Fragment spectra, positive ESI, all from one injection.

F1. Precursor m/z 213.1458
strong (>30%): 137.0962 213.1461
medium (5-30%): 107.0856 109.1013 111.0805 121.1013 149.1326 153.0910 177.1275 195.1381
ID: Best ion formula, uncertain: C10H22NaO3+. This ion alone may not settle the call. RT 6.8 min.

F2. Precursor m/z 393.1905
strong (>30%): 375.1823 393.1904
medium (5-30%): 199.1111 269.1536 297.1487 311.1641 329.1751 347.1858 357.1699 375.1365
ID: Likely formula C21H28O7 ([M+H]+, ion C21H29O7+). Class: Prenol lipids. RT 6.8 min.
Annotated peaks: m/z 393.1904 precursor | m/z 357.1699 C21H25O5+ loss of 2 H2O | m/z 347.1858 C20H27O5+ loss of CH2O2 | m/z 329.1751 C20H25O4+ loss of CH2O2 + H2O | m/z 311.1641 C20H23O3+ loss of CH6O4 | m/z 297.1487 C19H21O3+ loss of C2H8O4 | m/z 269.1536 C18H21O2+ | m/z 199.1111 C14H15O+

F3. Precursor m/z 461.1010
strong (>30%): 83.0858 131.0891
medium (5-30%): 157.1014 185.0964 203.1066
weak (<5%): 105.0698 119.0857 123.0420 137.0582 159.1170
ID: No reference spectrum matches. No confident formula. Low-mass fragments fit 157.1014 C12H13+, 83.0858 C6H11+. RT 7.5 min.

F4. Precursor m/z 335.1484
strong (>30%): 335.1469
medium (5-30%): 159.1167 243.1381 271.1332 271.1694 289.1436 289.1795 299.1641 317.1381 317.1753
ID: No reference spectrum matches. No confident formula. Losses from the precursor: H2O to 317.1381, CH2O2 to 289.1436, CH2O2 + H2O to 271.1332, C6H8O6 to 159.1167. Low-mass fragments fit 159.1167 C12H15+. RT 6.9 min.

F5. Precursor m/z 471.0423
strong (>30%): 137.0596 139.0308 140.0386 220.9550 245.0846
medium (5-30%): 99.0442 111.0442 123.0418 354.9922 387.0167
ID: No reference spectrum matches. No confident formula. Low-mass fragments fit 111.0442 C6H7O2+, 99.0442 C5H7O2+. RT 7.1 min.

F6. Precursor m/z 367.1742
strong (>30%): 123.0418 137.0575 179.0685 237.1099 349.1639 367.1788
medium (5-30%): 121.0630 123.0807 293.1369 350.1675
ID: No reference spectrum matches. Ranked ion formulas (unconfirmed): C17H28NaO7+ 0.17. Losses from the precursor: H2O to 349.1639. RT 7.4 min.

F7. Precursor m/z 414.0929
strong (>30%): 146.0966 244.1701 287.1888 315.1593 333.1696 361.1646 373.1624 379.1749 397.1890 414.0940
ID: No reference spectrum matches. No confident formula. Low-mass fragments fit 146.0966 C10H12N+. RT 6.8 min.

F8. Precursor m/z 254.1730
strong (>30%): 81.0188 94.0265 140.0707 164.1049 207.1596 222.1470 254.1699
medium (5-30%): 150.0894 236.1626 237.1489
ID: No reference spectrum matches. Ranked ion formulas (unconfirmed): C12H25NNaO3+ 0.19. Losses from the precursor: H2O to 236.1626, CH4O to 222.1470. RT 7.5 min.

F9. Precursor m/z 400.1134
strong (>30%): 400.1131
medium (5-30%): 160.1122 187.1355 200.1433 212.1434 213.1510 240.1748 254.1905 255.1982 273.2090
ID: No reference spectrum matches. No confident formula. Low-mass fragments fit 160.1122 C11H14N+. RT 6.7 min.

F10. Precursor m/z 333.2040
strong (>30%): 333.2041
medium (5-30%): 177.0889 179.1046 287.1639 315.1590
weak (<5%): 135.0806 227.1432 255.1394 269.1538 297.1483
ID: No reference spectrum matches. No confident formula. Low-mass fragments fit 135.0806 C9H11O+. RT 7.5 min.

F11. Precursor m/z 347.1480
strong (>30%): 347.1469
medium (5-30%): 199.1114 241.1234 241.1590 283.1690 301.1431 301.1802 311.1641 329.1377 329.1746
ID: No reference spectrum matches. No confident formula. Losses from the precursor: H2O to 329.1377, CH2O2 to 301.1431. RT 6.7 min.

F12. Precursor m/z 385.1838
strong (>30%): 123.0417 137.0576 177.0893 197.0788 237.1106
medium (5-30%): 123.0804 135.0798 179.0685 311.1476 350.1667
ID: Best ion formula, uncertain: C17H30NaO8+. This ion alone may not settle the call. RT 7.5 min.
Annotated peaks: m/z 311.1476 C14H24NaO6+ loss of C3H6O2 | m/z 237.1106 C11H18NaO4+ | m/z 197.0788 C8H14NaO4+ | m/z 179.0685 C8H12NaO3+ | m/z 177.0893 C9H14NaO2+ | m/z 137.0576 C6H10NaO2+ | m/z 135.0798 C9H11O+ | m/z 123.0417 C5H8NaO2+

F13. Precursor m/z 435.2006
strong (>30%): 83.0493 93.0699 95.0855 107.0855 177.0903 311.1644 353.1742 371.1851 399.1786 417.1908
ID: Likely formula C23H30O8 ([M+H]+, ion C23H31O8+). A better scan would help confirm this. RT 6.8 min.
Annotated peaks: m/z 417.1908 C23H29O7+ loss of H2O | m/z 371.1851 C22H27O5+ loss of CH2O2 + H2O | m/z 353.1742 C22H25O4+ loss of CH6O4 | m/z 311.1644 C20H23O3+ | m/z 177.0903 C11H13O2+ | m/z 107.0855 C8H11+ | m/z 95.0855 C7H11+ | m/z 93.0699 C7H9+ | m/z 83.0493 C5H7O+

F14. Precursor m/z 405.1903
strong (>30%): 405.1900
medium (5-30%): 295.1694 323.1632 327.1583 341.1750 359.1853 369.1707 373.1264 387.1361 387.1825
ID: Best ion formula, uncertain: C22H29O7+. RT 6.7 min.
Annotated peaks: m/z 405.1900 precursor | m/z 369.1707 C22H25O5+ loss of 2 H2O | m/z 359.1853 C21H27O5+ loss of CH2O2 | m/z 341.1750 C21H25O4+ loss of CH2O2 + H2O | m/z 327.1583 C20H23O4+ loss of C2H6O3 | m/z 295.1694 C20H23O2+

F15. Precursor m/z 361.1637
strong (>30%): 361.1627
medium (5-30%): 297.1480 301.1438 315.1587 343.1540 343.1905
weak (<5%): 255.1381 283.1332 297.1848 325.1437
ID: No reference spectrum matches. Ranked ion formulas (unconfirmed): C20H25O6+ 0.84. Top candidate: [M+H]+ of C20H24O6. Assuming C20H25O6+: assigned ions: 343.1540 C20H23O5+, 325.1437 C20H21O4+, 315.1587 C19H23O4+, 301.1438 C18H21O4+, 297.1480 C19H21O3+, 283.1332 C18H19O3+, 255.1381 C17H19O2+. Losses from the precursor: H2O to 343.1540, 2 H2O to 325.1437, CH2O2 to 315.1587, CH2O2 + H2O to 297.1480. RT 7.2 min.

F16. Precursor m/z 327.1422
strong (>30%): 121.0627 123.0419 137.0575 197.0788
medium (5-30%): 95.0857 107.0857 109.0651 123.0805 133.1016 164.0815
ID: Likely formula C14H24O7 ([M+Na]+, ion C14H24NaO7+). RT 7.4 min.
Annotated peaks: m/z 197.0788 C8H14NaO4+ | m/z 137.0575 C6H10NaO2+ | m/z 133.1016 C10H13+ | m/z 123.0419 C5H8NaO2+ | m/z 121.0627 C6H10NaO+ | m/z 109.0651 C7H9O+ | m/z 107.0857 C8H11+ | m/z 95.0857 C7H11+

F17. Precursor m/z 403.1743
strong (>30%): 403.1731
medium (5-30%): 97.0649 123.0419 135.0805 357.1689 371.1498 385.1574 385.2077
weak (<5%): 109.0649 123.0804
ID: Best ion formula, uncertain: C20H28NaO7+. A better scan would help confirm this. RT 7.5 min.
Annotated peaks: m/z 403.1731 precursor | m/z 135.0805 C9H11O+ | m/z 123.0419 C5H8NaO2+ | m/z 109.0649 C7H9O+ | m/z 97.0649 C6H9O+

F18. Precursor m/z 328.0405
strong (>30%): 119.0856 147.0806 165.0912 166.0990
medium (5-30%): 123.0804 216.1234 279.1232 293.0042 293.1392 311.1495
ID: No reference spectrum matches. Ranked ion formulas (unconfirmed): C14H15ClNO4S+ 0.30. Losses from the precursor: H2O + NH3 to 293.0042. Low-mass fragments fit 119.0856 C9H11+. RT 6.9 min.

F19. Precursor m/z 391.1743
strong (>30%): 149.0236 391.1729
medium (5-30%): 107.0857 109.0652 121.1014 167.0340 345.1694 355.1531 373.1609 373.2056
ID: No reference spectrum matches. Ranked ion formulas (unconfirmed): C21H27O7+ 0.62. Top candidate: [M+H]+ of C21H26O7. Assuming C21H27O7+: peaks explained: 345.1694 C20H25O5+, 167.0340 C8H7O4+, 149.0236 C8H5O3+, 121.1014 C9H13+, 109.0652 C7H9O+, 107.0857 C8H11+. RT 7.5 min.

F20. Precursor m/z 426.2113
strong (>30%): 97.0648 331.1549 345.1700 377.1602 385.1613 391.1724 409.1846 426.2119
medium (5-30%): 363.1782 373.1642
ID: Best ion formula, uncertain: C21H32NO8+. A better scan would help confirm this. RT 7.5 min.
Annotated peaks: m/z 426.2119 precursor | m/z 377.1602 C20H25O7+ loss of CH7NO | m/z 373.1642 C21H25O6+ loss of 2 H2O + NH3 | m/z 345.1700 C20H25O5+ loss of CH7NO3 | m/z 331.1549 C19H23O5+ loss of C2H9NO3 | m/z 97.0648 C6H9O+

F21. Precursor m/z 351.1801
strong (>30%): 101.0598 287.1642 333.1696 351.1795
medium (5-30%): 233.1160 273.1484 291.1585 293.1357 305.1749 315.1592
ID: Likely formula C19H26O6 ([M+H]+, ion C19H27O6+). RT 7.2 min.
Annotated peaks: m/z 351.1795 precursor | m/z 333.1696 C19H25O5+ loss of H2O | m/z 315.1592 C19H23O4+ loss of 2 H2O | m/z 305.1749 C18H25O4+ loss of CH2O2 | m/z 291.1585 C17H23O4+ loss of C2H4O2 | m/z 287.1642 C18H23O3+ loss of CH2O2 + H2O | m/z 273.1484 C17H21O3+ loss of C2H6O3 | m/z 101.0598 C5H9O2+

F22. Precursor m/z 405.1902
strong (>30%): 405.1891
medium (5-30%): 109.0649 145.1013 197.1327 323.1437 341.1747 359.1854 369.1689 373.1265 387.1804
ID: Best ion formula, uncertain: C22H29O7+. RT 7.2 min.
Annotated peaks: m/z 405.1891 precursor | m/z 387.1804 C22H27O6+ loss of H2O | m/z 369.1689 C22H25O5+ loss of 2 H2O | m/z 359.1854 C21H27O5+ loss of CH2O2 | m/z 341.1747 C21H25O4+ loss of CH2O2 + H2O | m/z 197.1327 C15H17+ | m/z 145.1013 C11H13+ | m/z 109.0649 C7H9O+

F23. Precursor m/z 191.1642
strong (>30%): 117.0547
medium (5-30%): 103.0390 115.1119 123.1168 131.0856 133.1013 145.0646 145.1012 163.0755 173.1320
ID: Best ion formula, uncertain: C10H23O3+. Much of the strong signal is not assigned to this ion. RT 6.9 min.

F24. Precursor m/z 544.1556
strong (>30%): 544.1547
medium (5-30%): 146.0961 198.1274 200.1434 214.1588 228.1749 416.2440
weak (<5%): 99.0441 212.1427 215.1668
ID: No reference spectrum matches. No confident formula. Low-mass fragments fit 146.0961 C10H12N+, 99.0441 C5H7O2+. RT 6.7 min.

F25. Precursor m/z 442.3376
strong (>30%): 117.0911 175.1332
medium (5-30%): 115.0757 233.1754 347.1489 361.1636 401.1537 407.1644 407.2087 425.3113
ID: Likely PPG (7), CC(O)COC(C)COC(C)COC(C)COC(C)COC(C)COC(C)CO (C21H44O8, [M+NH4]+). Class: Organooxygen compounds. RT 7.1 min.
Ranked candidates for C21H44O8 [M+NH4]+: PPG (7), CC(O)COC(C)COC(C)COC(C)COC(C)COC(C)COC(C)CO 0.70 | CC(O)COCC(C)OCC(C)OCC(C)OCC(C)OCC(C)OCC(C)O 0.04 | something else 0.26
Annotated peaks: m/z 425.3113 C21H45O8+ loss of NH3 | m/z 233.1754 C12H25O4+ | m/z 175.1332 C9H19O3+ | m/z 117.0911 C6H13O2+ | m/z 115.0757 C6H11O2+

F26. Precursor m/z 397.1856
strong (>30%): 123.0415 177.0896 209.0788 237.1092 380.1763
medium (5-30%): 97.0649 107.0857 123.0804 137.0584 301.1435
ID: Best ion formula, uncertain: C20H29O8+. RT 7.3 min.
Annotated peaks: m/z 301.1435 C18H21O4+ loss of C2H8O4 | m/z 107.0857 C8H11+ | m/z 97.0649 C6H9O+

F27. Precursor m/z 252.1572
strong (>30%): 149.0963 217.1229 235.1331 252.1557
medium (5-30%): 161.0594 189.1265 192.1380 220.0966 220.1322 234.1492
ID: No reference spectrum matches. No confident formula. RT 7.5 min.

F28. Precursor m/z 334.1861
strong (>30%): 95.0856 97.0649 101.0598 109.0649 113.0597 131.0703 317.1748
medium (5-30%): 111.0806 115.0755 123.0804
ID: Best ion formula, uncertain: C15H28NO7+. RT 7.0 min.
Annotated peaks: m/z 131.0703 C6H11O3+ | m/z 115.0755 C6H11O2+ | m/z 113.0597 C6H9O2+ | m/z 111.0806 C7H11O+ | m/z 109.0649 C7H9O+ | m/z 101.0598 C5H9O2+ | m/z 97.0649 C6H9O+ | m/z 95.0856 C7H11+

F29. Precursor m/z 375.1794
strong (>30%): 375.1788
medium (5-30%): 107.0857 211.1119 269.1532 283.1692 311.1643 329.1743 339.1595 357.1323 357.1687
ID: The ion is C21H27O6+. RT 7.0 min.
Annotated peaks: m/z 375.1788 precursor | m/z 339.1595 C21H23O4+ loss of 2 H2O | m/z 329.1743 C20H25O4+ loss of CH2O2 | m/z 311.1643 C20H23O3+ loss of CH2O2 + H2O | m/z 283.1692 C19H23O2+ loss of C2H4O4 | m/z 269.1532 C18H21O2+ | m/z 211.1119 C15H15O+ | m/z 107.0857 C8H11+

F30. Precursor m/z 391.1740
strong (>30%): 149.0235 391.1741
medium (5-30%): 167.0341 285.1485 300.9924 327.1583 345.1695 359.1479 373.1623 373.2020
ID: Likely formula C21H26O7 ([M+H]+, ion C21H27O7+). RT 6.8 min.
Annotated peaks: m/z 391.1741 precursor | m/z 345.1695 C20H25O5+ loss of CH2O2 | m/z 327.1583 C20H23O4+ loss of CH2O2 + H2O | m/z 285.1485 C18H21O3+ | m/z 167.0341 C8H7O4+ | m/z 149.0235 C8H5O3+

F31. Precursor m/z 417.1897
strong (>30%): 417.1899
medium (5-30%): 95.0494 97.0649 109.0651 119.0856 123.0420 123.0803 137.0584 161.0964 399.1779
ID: Best ion formula, uncertain: C23H29O7+. A better scan would help confirm this. RT 7.4 min.
Annotated peaks: m/z 417.1899 precursor | m/z 161.0964 C11H13O+ | m/z 119.0856 C9H11+ | m/z 109.0651 C7H9O+ | m/z 97.0649 C6H9O+ | m/z 95.0494 C6H7O+

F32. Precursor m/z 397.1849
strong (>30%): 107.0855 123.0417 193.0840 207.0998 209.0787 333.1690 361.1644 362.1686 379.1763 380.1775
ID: Likely formula C18H30O8 ([M+Na]+, ion C18H30NaO8+). A better scan would help confirm this. RT 6.9 min.
Annotated peaks: m/z 209.0787 C9H14NaO4+ | m/z 207.0998 C10H16NaO3+ | m/z 193.0840 C9H14NaO3+ | m/z 123.0417 C5H8NaO2+ | m/z 107.0855 C8H11+

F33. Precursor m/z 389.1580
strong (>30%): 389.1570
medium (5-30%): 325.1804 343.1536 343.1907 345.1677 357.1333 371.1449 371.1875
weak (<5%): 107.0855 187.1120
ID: The ion is C19H26NaO7+. This ion alone may not settle the call. RT 6.9 min.
Annotated peaks: m/z 389.1570 precursor | m/z 345.1677 C18H26NaO5+ loss of CO2 | m/z 187.1120 C13H15O+ | m/z 107.0855 C8H11+

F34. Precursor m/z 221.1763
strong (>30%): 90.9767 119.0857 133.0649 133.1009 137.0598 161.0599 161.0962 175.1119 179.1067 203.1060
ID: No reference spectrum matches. No confident formula. RT 7.2 min.

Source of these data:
Source given for the study: environmental samples
Instrument: Q Exactive
Material: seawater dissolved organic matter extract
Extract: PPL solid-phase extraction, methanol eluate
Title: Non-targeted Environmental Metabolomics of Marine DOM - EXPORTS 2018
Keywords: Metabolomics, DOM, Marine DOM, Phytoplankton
